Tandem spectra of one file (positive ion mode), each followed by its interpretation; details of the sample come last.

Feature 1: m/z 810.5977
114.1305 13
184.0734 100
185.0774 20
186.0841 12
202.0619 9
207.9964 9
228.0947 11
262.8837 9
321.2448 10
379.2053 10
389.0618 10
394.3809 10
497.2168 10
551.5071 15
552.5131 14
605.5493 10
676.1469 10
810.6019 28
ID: Probably PC 38:4, C46H84NO8P, as [M+H]+. This scan alone may not settle the call. (p = 0.76). RT = 6.8 min.
Fragment ions: m/z 551.5071 C38H65NO+•; m/z 552.5131 C38H66NO+; m/z 605.5493 C39H73O4+; m/z 810.6019 C46H85NO8P+ precursor

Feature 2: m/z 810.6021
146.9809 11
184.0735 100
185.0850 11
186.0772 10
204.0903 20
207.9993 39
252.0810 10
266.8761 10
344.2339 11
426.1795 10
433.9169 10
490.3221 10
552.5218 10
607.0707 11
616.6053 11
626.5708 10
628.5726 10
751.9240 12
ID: Probably PC 38:4, C46H84NO8P, as [M+H]+. (p = 0.74). RT = 6.9 min.
Fragment ions: m/z 252.0810 C19H10N+; m/z 344.2339 C18H35NO3P+; m/z 426.1795 C21H31O7P+•; m/z 616.6053 C41H78NO2+; m/z 626.5708 C38H76NO5+

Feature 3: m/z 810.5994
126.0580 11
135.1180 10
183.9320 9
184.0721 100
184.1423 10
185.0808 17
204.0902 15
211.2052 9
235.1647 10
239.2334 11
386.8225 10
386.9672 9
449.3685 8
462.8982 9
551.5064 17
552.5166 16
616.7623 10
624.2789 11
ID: Ion formula C44H86NNaO8P+; adduct and structure open. This ion alone may not settle the call. RT = 6.9 min

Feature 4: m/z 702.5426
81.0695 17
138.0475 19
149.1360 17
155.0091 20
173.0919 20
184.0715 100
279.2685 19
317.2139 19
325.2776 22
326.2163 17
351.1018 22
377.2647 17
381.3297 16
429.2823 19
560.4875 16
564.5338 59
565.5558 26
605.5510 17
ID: Tentative composition C39H77NO7P+. RT = 7.7 min

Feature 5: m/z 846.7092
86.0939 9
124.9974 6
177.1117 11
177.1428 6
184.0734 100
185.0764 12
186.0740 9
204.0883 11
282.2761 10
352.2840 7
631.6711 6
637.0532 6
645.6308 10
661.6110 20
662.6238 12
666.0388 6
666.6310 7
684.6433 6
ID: Tentative composition C48H98N2O7P+. The selected precursor is its M+1 isotope peak. (p = 0.53). RT = 8.3 min

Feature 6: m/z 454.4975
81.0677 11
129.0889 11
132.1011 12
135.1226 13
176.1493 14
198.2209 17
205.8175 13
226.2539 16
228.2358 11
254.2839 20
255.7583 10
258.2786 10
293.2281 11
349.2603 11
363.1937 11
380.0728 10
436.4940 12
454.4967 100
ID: Tentative composition C30H64NO+. RT = 9.3 min

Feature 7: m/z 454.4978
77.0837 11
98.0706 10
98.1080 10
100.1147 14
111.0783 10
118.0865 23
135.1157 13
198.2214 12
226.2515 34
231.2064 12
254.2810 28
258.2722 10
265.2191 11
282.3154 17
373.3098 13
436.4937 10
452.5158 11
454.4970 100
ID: Tentative composition C30H64NO+. This scan alone may not settle the call. RT = 9.8 min

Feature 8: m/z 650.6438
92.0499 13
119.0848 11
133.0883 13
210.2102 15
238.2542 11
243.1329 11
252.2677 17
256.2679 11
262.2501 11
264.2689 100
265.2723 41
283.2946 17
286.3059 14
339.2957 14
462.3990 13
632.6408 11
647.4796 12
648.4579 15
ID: Ion C42H84NO3+, likely [M+H]+ of C42H83NO3; structure open. Much of the strong signal is not assigned to this ion. RT = 9.9 min

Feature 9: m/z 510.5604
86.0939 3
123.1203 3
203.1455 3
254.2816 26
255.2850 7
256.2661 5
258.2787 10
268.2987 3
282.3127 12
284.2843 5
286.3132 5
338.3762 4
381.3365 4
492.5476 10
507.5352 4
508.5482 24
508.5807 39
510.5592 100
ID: Tentative composition C34H72NO+. RT = 10.2 min

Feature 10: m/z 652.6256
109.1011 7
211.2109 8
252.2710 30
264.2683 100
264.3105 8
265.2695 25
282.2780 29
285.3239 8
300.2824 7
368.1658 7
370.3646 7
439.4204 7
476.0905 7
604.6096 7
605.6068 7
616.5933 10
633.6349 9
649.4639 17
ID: Probably Cer 41:1;O3, C41H81NO4, as [M+H]+. RT = 10.6 min

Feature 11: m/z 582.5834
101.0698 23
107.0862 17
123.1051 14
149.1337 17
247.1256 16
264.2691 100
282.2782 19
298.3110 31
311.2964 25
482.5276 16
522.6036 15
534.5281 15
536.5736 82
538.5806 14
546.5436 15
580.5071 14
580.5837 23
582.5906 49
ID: By mass alone: 107.0862 C8H11+. RT = 10.8 min

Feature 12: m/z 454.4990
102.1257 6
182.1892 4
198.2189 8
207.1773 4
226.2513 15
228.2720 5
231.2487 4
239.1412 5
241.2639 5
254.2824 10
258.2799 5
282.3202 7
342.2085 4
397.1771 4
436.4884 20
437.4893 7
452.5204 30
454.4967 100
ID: Tentative composition C30H64NO+. This scan alone may not settle the call. RT = 11.4 min

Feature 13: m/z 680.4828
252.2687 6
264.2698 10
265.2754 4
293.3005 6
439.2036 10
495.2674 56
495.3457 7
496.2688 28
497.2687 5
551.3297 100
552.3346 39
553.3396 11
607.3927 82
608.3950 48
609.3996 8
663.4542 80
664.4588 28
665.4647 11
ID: [M+NH4]+ of C42H63O4P, probably Tris(2,4-di-tert-butylphenyl)phosphate, CC(C)(C)c1ccc(OP(=O)(Oc2ccc(C(C)(C)C)cc2C(C)(C)C)Oc2ccc(C(C)(C)C)cc2C(C)(C)C)c(C(C)(C)C)c1. Likely class: Organic phosphoric acids and derivatives. (p = 0.79). RT = 11.5 min.
Ranked candidates for C42H63O4P [M+NH4]+: Tris(2,4-di-tert-butylphenyl)phosphate, CC(C)(C)c1ccc(OP(=O)(Oc2ccc(C(C)(C)C)cc2C(C)(C)C)Oc2ccc(C(C)(C)C)cc2C(C)(C)C)c(C(C)(C)C)c1 (0.79); not listed (0.21)
Fragment ions: m/z 252.2687 C17H34N+; m/z 264.2698 C18H34N+; m/z 439.2036 C26H32O4P+; m/z 495.2674 C30H40O4P+; m/z 551.3297 C34H48O4P+; m/z 607.3927 C38H56O4P+ loss of C4H11N; m/z 663.4542 C42H64O4P+ loss of NH3

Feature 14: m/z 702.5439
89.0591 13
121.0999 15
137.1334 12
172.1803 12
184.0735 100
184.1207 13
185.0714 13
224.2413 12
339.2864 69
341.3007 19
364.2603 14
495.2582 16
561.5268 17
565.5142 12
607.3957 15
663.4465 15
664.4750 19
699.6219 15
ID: Tentative composition C39H77NO7P+. RT = 11.6 min

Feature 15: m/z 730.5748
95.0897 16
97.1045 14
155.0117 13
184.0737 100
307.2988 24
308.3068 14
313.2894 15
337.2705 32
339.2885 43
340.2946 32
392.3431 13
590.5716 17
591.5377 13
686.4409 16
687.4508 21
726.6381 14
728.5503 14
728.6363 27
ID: Tentative composition C41H81NO7P+. RT = 12.5 min

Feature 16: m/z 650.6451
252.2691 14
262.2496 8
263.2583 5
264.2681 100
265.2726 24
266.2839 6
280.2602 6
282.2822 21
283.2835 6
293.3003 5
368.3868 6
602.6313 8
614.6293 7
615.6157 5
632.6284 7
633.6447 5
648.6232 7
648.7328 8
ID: Ion C42H84NO3+, likely [M+H]+ of C42H83NO3; structure open. (p = 0.83). RT = 12.5 min.
Fragment ions: m/z 252.2691 C17H34N+; m/z 264.2681 C18H34N+; m/z 266.2839 C18H36N+

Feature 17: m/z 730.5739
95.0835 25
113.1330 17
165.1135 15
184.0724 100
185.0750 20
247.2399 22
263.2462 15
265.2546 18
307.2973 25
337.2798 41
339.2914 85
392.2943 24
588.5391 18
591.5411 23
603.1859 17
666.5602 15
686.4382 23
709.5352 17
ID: Ion formula C41H81NO7P+; adduct and structure open. RT = 12.7 min

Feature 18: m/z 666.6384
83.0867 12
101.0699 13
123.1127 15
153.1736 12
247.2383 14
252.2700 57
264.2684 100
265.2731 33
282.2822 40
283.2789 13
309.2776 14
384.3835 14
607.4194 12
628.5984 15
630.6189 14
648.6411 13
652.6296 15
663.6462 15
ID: Probably Cer 42:1;O3, C42H83NO4, as [M+H]+. RT = 12.8 min

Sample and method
Organism or sample type: Homo sapiens sputum microbiota with fermented food microbes
Acquired on: maXis
Material: cystic fibrosis sputum
Treatment: co-culture with fermented food FF12
Data set: CF Sputum vs. Food
Tags: sputum
Repository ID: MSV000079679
